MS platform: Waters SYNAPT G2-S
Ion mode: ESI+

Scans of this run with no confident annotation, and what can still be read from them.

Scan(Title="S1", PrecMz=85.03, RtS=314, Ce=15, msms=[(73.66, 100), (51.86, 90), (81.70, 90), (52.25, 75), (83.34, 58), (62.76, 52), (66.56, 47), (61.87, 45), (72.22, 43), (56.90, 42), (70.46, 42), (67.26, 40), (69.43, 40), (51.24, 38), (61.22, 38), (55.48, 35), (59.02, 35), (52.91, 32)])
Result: Ion formula probably C4H5O2+. This spectrum alone may not be enough to confirm it.

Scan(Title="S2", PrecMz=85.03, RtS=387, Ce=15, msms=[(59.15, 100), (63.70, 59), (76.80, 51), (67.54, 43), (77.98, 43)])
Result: Ion formula probably C4H5O2+. May be an in-source fragment.

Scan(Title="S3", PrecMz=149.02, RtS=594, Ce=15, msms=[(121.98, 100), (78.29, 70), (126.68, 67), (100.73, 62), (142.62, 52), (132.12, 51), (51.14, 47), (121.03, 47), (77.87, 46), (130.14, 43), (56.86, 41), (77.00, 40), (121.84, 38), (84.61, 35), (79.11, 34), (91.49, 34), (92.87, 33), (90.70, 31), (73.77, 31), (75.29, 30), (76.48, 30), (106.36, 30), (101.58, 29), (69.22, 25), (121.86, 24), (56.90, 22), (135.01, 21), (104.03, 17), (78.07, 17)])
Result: Ion formula probably C8H5O3+. This spectrum alone may not be enough to confirm it.

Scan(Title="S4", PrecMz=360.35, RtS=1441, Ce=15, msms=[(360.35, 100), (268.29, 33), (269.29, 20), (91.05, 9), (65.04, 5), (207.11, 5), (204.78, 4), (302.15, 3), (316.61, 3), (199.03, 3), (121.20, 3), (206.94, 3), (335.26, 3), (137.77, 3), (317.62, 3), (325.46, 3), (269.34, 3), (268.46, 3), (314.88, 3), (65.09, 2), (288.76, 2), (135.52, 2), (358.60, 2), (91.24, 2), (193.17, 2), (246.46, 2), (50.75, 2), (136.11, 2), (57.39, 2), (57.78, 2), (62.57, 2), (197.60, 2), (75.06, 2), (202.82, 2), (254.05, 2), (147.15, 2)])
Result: Ion formula probably C21H46NO3+. This spectrum alone may not be enough to confirm it.
